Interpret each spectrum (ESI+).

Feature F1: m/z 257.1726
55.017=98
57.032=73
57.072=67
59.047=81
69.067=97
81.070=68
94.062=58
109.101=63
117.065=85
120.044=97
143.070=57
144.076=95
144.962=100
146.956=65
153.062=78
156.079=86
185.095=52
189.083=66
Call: Low-mass fragments fit 81.070 C6H9+, 57.032 C3H5O+, 55.017 C3H3O+. No confident formula. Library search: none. RT 2.2 min.

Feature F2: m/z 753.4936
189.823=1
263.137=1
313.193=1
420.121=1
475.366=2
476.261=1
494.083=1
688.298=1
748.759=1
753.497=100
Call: Best ion formula, uncertain: C36H74NaO14+. This ion alone may not settle the call. RT 2.3 min.

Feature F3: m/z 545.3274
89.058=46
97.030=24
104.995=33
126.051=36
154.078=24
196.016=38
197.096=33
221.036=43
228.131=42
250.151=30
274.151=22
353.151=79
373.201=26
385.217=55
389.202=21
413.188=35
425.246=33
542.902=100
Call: Low-mass fragments fit 97.030 C5H5O2+. No confident formula. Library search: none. RT 2.3 min.

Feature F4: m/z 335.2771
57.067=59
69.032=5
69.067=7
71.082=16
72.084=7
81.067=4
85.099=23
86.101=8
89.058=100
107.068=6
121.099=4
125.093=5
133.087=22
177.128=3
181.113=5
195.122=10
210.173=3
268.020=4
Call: Best ion formula, uncertain: C18H39O5+. A better scan would help confirm this. Some main peaks are unassigned, so the spectrum may be mixed. RT 2.4 min.

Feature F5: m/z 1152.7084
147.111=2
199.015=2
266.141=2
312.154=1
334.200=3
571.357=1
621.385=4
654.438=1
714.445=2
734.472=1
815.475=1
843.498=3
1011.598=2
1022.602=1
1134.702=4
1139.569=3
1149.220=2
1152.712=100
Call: Precursor loses H2O to 1134.702. Low-mass fragments fit 147.111 C6H15N2O2+. No confident formula. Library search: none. RT 2.7 min.

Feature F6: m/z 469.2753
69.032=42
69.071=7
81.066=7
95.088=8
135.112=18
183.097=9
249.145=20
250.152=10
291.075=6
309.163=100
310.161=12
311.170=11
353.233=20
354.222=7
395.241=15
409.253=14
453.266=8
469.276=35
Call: Precursor loses C2H4O2 to 409.253. Low-mass fragments fit 69.071 C5H9+. No confident formula. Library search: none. RT 2.3 min.

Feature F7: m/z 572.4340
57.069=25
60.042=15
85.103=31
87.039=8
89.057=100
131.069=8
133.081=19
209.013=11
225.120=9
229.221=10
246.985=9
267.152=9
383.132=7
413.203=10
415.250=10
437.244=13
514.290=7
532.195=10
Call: C28H62NO10+; most likely C28H58O10 as [M+NH4]+. No structure assigned. Some main peaks are unassigned, so the spectrum may be mixed. RT 2.3 min.

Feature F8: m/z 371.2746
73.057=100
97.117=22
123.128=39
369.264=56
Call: Composition C19H40NaO5+; not identified further. This ion alone may not settle the call. RT 2.5 min.

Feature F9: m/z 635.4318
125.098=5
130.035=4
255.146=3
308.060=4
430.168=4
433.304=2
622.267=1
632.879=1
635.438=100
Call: Best ion formula, uncertain: C31H64NaO11+. This ion alone may not settle the call. RT 2.4 min.

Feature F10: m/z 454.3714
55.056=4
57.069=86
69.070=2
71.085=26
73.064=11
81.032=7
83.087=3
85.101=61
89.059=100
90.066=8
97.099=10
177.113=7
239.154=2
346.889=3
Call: Tentatively CCCCCCCCCCCOCCOCCOCCOCCOCCOCCO or a related isomer (C23H48O7, [M+NH4]+). Confidence 0.53. RT 2.5 min.
Peak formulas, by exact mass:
- 57.069 = C4H9+
- 71.085 = C5H11+
- 73.064 = C4H9O+
- 81.032 = C5H5O+
- 85.101 = C6H13+
- 89.059 = C4H9O2+
- 177.113 = C8H17O4+
Possible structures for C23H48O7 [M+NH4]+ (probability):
- CCCCCCCCCCCOCCOCCOCCOCCOCCOCCO, p=0.53
- not listed, p=0.47

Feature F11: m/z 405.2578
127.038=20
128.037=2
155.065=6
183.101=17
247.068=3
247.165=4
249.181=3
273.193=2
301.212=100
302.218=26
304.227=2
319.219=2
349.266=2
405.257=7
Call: Candidate ion formulas, none certain: C19H37N2O7+ 0.18. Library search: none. RT 2.6 min.

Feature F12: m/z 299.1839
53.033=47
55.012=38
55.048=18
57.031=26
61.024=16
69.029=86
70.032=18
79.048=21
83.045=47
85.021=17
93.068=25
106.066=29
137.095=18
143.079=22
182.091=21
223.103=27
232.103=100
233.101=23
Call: Composition C16H27O5+; not identified further. A better scan would help confirm this. Some main peaks are unassigned, so the spectrum may be mixed. RT 2.1 min.

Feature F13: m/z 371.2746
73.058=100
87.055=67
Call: Composition C19H40NaO5+; not identified further. This ion alone may not settle the call. RT 2.5 min.

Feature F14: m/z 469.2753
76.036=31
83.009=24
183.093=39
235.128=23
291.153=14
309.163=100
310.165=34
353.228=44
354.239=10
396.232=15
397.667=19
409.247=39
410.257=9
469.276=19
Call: Best ion formula, uncertain: C23H42NaO8+. The call may need more than this one scan. Some main peaks are unassigned, so the spectrum may be mixed. RT 2.3 min.

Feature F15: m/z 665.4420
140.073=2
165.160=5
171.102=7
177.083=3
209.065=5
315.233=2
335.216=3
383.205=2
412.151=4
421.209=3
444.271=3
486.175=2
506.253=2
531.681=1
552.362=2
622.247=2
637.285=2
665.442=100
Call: C32H66NaO12+; most likely C32H66O12 as [M+Na]+. No structure assigned. This ion alone may not settle the call. Confidence 0.74. RT 2.3 min.
Peak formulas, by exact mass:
- 171.102 = C9H15O3+
- 209.065 = C7H13O7+
- 315.233 = C21H31O2+
- 665.442 = precursor

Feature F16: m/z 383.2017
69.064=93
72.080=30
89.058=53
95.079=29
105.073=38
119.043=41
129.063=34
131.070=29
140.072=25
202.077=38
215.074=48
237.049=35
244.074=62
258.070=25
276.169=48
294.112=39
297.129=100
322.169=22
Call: Composition C18H32NaO7+; not identified further. A better scan would help confirm this. Some main peaks are unassigned, so the spectrum may be mixed. RT 2.1 min.

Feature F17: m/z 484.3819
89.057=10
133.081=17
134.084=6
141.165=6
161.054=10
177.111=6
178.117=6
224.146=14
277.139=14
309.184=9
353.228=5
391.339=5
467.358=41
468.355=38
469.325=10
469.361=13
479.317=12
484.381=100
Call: Best ion formula, uncertain: C24H54NO8+. A better scan would help confirm this. RT 2.4 min.

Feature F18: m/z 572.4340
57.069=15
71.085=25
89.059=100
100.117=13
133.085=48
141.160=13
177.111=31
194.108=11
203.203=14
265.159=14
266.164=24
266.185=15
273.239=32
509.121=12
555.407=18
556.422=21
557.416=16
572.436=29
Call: Tentatively CCCCCCCCCCOCCOCCOCCOCCOCCOCCOCCOCCOCCO or a related isomer (C28H58O10, [M+NH4]+). Likely class: Organooxygen compounds. Confidence 0.68. RT 2.3 min.
Peak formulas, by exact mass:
- 57.069 = C4H9+
- 71.085 = C5H11+
- 89.059 = C4H9O2+
- 133.085 = C6H13O3+
- 177.111 = C8H17O4+
- 265.159 = C19H21O+
- 273.239 = C16H33O3+
- 555.407 = C28H59O10+ loss of NH3
- 572.436 = precursor
Possible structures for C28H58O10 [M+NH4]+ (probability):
- CCCCCCCCCCOCCOCCOCCOCCOCCOCCOCCOCCOCCO, p=0.68
- not listed, p=0.32

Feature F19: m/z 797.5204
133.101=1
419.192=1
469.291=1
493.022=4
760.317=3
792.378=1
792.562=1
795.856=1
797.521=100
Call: Composition C38H78NaO15+; not identified further. This ion alone may not settle the call. RT 2.3 min.

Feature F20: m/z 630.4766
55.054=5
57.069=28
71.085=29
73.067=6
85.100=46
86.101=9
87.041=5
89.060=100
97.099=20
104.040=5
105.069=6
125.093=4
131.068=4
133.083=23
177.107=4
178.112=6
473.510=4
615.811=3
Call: Tentatively CCCCCCCCCCCOCCOCCOCCOCCOCCOCCOCCOCCOCCOCCO or a related isomer (C31H64O11, [M+NH4]+). Likely class: Organooxygen compounds. Confidence 0.58. RT 2.4 min.
Peak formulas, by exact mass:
- 55.054 = C4H7+
- 57.069 = C4H9+
- 71.085 = C5H11+
- 85.100 = C6H13+
- 89.060 = C4H9O2+
- 97.099 = C7H13+
- 105.069 = C8H9+
- 131.068 = C6H11O3+
Possible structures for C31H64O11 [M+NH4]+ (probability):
- CCCCCCCCCCCOCCOCCOCCOCCOCCOCCOCCOCCOCCOCCO, p=0.58
- not listed, p=0.42

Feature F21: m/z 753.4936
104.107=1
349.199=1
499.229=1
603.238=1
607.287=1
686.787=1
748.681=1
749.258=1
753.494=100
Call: Best ion formula, uncertain: C36H74NaO14+. This ion alone may not settle the call. RT 2.3 min.

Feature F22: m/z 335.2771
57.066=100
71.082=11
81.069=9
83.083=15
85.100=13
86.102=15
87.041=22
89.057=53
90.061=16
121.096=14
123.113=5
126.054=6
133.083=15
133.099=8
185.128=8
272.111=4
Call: C18H39O5+; most likely C18H38O5 as [M+H]+. No structure assigned. Some main peaks are unassigned, so the spectrum may be mixed. RT 2.4 min.

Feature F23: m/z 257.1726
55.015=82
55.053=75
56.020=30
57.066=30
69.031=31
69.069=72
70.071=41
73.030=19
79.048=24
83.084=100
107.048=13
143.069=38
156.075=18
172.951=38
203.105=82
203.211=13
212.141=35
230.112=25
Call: Low-mass fragments fit 83.084 C6H11+, 69.069 C5H9+, 55.053 C4H7+. No confident formula. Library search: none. RT 2.2 min.

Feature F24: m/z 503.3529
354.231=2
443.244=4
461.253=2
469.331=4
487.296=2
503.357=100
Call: Best ion formula, uncertain: C25H52NaO8+. This ion alone may not settle the call. RT 2.5 min.

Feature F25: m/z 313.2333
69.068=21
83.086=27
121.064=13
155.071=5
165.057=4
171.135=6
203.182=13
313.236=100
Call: Tentatively 2-[2-(2-decoxyethoxy)ethoxy]ethanol, CCCCCCCCCCOCCOCCOCCO or a related isomer (C16H34O4, [M+Na]+). Likely class: Organooxygen compounds. This ion alone may not settle the call. Confidence 0.64. RT 2.4 min.
Peak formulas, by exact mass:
- 69.068 = C5H9+
- 83.086 = C6H11+
- 313.236 = precursor

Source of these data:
Sample origin: Antarctic bacteria
Mass spectrometer: Agilent QTOF
Treatment: untreated control
Medium: M2
Study: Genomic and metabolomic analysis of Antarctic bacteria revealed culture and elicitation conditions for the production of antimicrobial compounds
Keywords: Metabolome, Antarctic, Bacteria
